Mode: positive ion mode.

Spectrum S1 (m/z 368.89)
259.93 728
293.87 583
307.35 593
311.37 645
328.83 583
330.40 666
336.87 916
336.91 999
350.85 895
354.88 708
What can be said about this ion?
Likely inorganic or metal-containing ion. Estimated probability 0.65. Observed at 1.4 min.

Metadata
The study covers: Acropora yongei, Pocillopora damicornis, Bryopsis, Halimeda
Mass spectrometer: maXis
Method: maXis instrument
Study: coral-algae laboratory interaction experiments
